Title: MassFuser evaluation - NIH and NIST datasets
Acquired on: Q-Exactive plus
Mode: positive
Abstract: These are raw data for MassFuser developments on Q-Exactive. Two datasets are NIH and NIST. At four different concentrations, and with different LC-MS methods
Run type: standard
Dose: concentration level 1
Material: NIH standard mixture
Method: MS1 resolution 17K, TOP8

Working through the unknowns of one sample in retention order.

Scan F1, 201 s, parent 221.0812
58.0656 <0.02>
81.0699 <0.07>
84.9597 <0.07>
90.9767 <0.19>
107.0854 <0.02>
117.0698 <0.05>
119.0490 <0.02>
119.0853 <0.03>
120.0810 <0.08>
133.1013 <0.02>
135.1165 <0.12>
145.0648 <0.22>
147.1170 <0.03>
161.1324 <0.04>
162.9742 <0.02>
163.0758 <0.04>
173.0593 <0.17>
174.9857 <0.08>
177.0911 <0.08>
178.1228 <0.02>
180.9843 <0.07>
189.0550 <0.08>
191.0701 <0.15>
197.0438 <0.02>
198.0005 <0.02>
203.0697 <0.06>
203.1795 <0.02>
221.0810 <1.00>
Neutral losses: H2O to 203.0697, CH2O to 191.0701, CH4O to 189.0550, CO2 to 177.0911. Small ions: 133.1013 C10H13+, 119.0853 C9H11+, 117.0698 C9H9+, 107.0854 C8H11+, 81.0699 C6H9+, 58.0656 C3H8N+. No formula scored well. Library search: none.

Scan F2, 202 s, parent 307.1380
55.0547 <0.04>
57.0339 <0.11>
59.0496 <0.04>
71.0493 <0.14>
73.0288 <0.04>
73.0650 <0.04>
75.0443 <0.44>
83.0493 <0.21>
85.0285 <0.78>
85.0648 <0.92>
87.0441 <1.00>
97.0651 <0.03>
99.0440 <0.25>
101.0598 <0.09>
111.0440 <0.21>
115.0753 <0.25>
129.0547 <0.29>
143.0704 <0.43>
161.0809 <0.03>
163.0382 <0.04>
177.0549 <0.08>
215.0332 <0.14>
Tentative formulas, best first: C13H23O8+ (94% of fragment height). The first would be C13H22O8 as [M+H]+. Under C13H23O8+: main product ions: 177.0549 C10H9O3+, 163.0382 C9H7O3+, 143.0704 C7H11O3+, 129.0547 C6H9O3+, 115.0753 C6H11O2+, 111.0440 C6H7O2+, 101.0598 C5H9O2+, 99.0440 C5H7O2+, 87.0441 C4H7O2+, 85.0648 C5H9O+, 85.0285 C4H5O2+, 83.0493 C5H7O+, 75.0443 C3H7O2+, 71.0493 C4H7O+, 57.0339 C3H5O+, 55.0547 C4H7+. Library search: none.

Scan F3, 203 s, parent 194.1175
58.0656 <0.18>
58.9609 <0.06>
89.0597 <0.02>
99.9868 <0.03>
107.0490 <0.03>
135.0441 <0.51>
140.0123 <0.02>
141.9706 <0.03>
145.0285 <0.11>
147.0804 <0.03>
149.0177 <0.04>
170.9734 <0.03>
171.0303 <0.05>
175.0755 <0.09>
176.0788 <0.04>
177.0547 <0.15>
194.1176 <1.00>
Tentative composition C11H16NO2+.
Possible structures for C11H16NO2 [M]+ (probability): (4-carboxyphenyl)methyl-trimethylazanium, C[N+](C)(C)Cc1ccc(C(=O)O)cc1, p=0.16 | not listed, p=0.84
Fragment ions: 194.1176: precursor | 147.0804: C10H11O+ (CH5NO lost) | 135.0441: C8H7O2+ (C3H9N lost) | 107.0490: C7H7O+ (C4H9NO lost) | 58.0656: C3H8N+

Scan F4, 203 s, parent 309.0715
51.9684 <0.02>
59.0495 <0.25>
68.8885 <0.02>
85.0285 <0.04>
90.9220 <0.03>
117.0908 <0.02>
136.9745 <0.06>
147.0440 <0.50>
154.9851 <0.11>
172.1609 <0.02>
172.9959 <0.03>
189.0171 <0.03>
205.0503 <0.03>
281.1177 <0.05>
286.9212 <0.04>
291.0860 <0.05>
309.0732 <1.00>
Tentative formulas, best first: C13H13N2O7+ (57% of fragment height). The first would be C13H12N2O7 as [M+H]+. Under C13H13N2O7+: assigned ions: 205.0503 C11H9O4+, 147.0440 C9H7O2+, 85.0285 C4H5O2+, 59.0495 C3H7O+. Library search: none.

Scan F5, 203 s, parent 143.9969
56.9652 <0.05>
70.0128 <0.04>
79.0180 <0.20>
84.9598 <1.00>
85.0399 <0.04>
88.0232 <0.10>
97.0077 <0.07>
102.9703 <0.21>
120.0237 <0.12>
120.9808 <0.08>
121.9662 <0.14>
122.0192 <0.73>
Reads as inorganic or metal-containing ion. This scan alone may not settle the call.

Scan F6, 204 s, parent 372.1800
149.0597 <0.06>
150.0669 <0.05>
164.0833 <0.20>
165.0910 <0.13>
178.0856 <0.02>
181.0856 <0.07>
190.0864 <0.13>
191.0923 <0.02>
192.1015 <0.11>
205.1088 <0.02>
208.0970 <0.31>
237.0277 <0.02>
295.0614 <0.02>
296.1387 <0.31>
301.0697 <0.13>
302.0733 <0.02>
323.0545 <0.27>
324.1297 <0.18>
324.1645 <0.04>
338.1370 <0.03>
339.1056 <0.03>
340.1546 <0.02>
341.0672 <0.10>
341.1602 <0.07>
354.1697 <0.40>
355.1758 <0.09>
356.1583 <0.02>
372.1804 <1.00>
Tentatively Corynoxidine, COc1cc2c(cc1OC)C1Cc3ccc(OC)c(OC)c3C[N+]1([O-])CC2 (C21H25NO5, [M+H]+).
Possible structures for C21H25NO5 [M+H]+ (probability): Corynoxidine, COc1cc2c(cc1OC)C1Cc3ccc(OC)c(OC)c3C[N+]1([O-])CC2, p=0.53 | Xylopinine N-oxide, COc1cc2c(cc1OC)C[N+]1([O-])CCc3cc(OC)c(OC)cc3C1C2, p=0.04 | not listed, p=0.43
Fragment ions: 372.1804: precursor | 354.1697: C21H24NO4+ (H2O lost) | 340.1546: C20H22NO4+ (CH4O lost) | 208.0970: C11H14NO3+ | 192.1015: C11H14NO2+ | 190.0864: C11H12NO2+ | 181.0856: C10H13O3+ | 178.0856: C10H12NO2+ | 165.0910: C10H13O2+ | 164.0833: C10H12O2+• | 150.0669: C9H10O2+• | 149.0597: C9H9O2+

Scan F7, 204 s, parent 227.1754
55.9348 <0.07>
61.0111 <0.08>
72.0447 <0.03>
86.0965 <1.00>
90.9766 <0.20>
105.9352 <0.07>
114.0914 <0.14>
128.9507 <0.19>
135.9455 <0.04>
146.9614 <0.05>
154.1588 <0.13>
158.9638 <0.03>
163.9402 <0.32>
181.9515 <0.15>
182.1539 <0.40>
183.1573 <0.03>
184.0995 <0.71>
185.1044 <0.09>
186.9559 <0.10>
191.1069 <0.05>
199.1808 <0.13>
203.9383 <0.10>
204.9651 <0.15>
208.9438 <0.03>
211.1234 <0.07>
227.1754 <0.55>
Tentative composition C12H23N2O2+. This spectrum alone may not be enough to confirm it.

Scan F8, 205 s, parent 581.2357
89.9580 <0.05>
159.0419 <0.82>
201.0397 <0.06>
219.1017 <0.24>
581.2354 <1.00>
C30H38NaO10+; most likely C30H38O10 as [M+Na]+. No structure assigned. This scan alone may not settle the call.
Possible structures for C30H38O10 [M+Na]+ (probability): COc1cc(CC(CO)C(CO)Cc2ccc(OC(CO)C(O)c3ccc(O)c(OC)c3)c(OC)c2)ccc1O, p=0.42 | not listed, p=0.58
Fragment ions: 581.2354: precursor | 219.1017: C13H15O3+ | 201.0397: C8H9O6+ | 159.0419: C8H8NaO2+

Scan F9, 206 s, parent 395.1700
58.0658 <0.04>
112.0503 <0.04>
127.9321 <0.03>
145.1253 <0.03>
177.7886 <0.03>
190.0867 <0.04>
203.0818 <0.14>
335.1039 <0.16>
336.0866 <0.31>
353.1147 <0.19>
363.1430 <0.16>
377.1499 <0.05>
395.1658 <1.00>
Neutral losses: CH4O to 363.1430. Small ions: 112.0503 C4H6N3O+, 58.0658 C3H8N+. No formula scored well. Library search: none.

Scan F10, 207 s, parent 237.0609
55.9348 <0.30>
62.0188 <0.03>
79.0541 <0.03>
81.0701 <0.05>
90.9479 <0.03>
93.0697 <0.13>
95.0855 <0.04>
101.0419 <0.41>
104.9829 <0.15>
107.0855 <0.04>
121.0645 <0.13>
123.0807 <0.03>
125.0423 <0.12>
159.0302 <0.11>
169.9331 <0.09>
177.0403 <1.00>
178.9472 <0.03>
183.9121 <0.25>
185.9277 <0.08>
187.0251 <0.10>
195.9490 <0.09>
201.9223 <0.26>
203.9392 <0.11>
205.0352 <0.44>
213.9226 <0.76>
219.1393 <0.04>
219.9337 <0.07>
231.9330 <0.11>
Neutral losses: CH4O to 205.0352, C2H4O2 to 177.0403. No formula scored well. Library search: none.

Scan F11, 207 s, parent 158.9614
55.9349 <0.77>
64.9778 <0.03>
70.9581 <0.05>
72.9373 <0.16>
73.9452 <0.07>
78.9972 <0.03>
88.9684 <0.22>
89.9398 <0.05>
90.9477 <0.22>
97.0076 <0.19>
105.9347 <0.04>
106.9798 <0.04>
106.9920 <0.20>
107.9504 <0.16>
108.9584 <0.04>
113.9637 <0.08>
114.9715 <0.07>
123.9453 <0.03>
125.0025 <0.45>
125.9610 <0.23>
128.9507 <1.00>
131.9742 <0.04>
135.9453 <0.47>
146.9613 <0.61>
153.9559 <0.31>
Reads as inorganic or metal-containing ion.

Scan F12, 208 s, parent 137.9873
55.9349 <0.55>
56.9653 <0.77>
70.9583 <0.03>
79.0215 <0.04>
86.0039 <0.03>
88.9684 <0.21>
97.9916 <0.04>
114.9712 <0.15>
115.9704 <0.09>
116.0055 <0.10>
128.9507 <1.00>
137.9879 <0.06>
Reads as inorganic or metal-containing ion.

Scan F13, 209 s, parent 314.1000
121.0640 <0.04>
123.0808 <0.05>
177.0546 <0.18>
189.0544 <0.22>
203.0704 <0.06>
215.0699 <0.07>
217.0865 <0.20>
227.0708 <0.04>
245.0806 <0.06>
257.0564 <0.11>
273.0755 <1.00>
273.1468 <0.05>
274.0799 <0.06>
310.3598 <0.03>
Tentative formulas, best first: C15H17NNaO5+ (66% of fragment height). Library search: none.

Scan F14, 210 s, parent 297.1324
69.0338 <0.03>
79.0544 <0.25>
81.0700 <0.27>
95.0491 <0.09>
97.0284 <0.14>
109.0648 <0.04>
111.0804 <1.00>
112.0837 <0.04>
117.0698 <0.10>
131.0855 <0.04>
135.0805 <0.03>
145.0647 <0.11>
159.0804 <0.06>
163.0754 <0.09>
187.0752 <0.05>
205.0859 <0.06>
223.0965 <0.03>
Tentative composition C15H21O6+.
Fragment ions: 205.0859: C12H13O3+ (C3H8O3 lost) | 187.0752: C12H11O2+ | 163.0754: C10H11O2+ | 159.0804: C11H11O+ | 145.0647: C10H9O+ | 131.0855: C10H11+ | 117.0698: C9H9+ | 111.0804: C7H11O+ | 109.0648: C7H9O+ | 97.0284: C5H5O2+ | 95.0491: C6H7O+ | 81.0700: C6H9+ | 79.0544: C6H7+

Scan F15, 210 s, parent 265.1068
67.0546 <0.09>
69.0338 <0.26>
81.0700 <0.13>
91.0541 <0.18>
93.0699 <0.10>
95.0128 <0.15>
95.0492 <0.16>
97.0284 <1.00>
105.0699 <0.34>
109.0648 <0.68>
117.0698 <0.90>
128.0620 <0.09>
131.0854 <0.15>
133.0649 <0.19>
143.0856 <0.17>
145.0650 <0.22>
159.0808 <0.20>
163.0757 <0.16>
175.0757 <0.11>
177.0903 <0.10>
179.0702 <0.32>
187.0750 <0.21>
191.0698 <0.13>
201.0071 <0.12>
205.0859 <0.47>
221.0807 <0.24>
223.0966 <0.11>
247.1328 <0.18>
Tentative composition C14H17O5+.
Fragment ions: 223.0966: C12H15O4+ (C2H2O lost) | 221.0807: C12H13O4+ (C2H4O lost) | 205.0859: C12H13O3+ (C2H4O2 lost) | 191.0698: C11H11O3+ (C3H6O2 lost) | 187.0750: C12H11O2+ (C2H6O3 lost) | 179.0702: C10H11O3+ (C4H6O2 lost) | 177.0903: C11H13O2+ (C3H4O3 lost) | 175.0757: C11H11O2+ (C3H6O3 lost) | 163.0757: C10H11O2+ | 159.0808: C11H11O+ | 145.0650: C10H9O+ | 143.0856: C11H11+ | 133.0649: C9H9O+ | 131.0854: C10H11+ | 117.0698: C9H9+ | 109.0648: C7H9O+ | 105.0699: C8H9+ | 97.0284: C5H5O2+ | 95.0492: C6H7O+ | 95.0128: C5H3O2+ | 93.0699: C7H9+ | 91.0541: C7H7+ | 81.0700: C6H9+ | 69.0338: C4H5O+ | 67.0546: C5H7+

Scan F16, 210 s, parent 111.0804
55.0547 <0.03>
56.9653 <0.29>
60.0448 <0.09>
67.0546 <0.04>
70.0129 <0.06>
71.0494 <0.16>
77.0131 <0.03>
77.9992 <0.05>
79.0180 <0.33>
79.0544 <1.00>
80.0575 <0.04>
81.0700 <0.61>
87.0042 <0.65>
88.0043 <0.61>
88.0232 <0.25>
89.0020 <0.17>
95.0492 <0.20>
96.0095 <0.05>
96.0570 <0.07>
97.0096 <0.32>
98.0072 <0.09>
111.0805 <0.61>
Tentative composition C7H11O+. Possibly formed in the source. Much of the strong signal is not assigned to this ion.

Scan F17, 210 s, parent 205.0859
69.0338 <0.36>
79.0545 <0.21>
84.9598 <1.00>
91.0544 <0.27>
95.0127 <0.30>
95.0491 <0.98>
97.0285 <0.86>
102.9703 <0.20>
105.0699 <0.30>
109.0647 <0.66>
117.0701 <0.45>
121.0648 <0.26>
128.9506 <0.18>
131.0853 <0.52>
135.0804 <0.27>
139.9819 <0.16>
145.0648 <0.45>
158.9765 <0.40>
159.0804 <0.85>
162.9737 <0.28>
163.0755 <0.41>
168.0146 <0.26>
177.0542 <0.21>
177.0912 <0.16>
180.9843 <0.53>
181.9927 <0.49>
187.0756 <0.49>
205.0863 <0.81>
Composition C12H13O3+; not identified further.
Fragment ions: 205.0863: precursor | 187.0756: C12H11O2+ (H2O lost) | 177.0912: C11H13O2+ (CO lost) | 177.0542: C10H9O3+ (C2H4 lost) | 163.0755: C10H11O2+ (C2H2O lost) | 159.0804: C11H11O+ (CH2O2 lost) | 145.0648: C10H9O+ (C2H4O2 lost) | 135.0804: C9H11O+ (C3H2O2 lost) | 131.0853: C10H11+ (C2H2O3 lost) | 121.0648: C8H9O+ (C4H4O2 lost) | 117.0701: C9H9+ (C3H4O3 lost) | 109.0647: C7H9O+ (C5H4O2 lost) | 105.0699: C8H9+ | 97.0285: C5H5O2+ | 95.0491: C6H7O+ | 95.0127: C5H3O2+ | 91.0544: C7H7+ | 79.0545: C6H7+ | 69.0338: C4H5O+

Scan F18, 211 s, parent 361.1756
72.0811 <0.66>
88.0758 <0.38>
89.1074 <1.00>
Tentative formulas, best first: C19H25N2O5+ (79% of fragment height). The first would be C19H24N2O5 as [M+H]+. Under C19H25N2O5+: main product ions: 89.1074 C4H13N2+, 88.0758 C4H10NO+, 72.0811 C4H10N+. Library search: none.

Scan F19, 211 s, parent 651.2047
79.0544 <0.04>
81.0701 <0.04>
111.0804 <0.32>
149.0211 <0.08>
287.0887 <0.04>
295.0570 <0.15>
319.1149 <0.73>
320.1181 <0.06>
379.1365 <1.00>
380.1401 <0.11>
Small ions: 111.0804 C7H11O+. Tentative formulas, best first: C32H36NaO13+ (100% of fragment height). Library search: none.
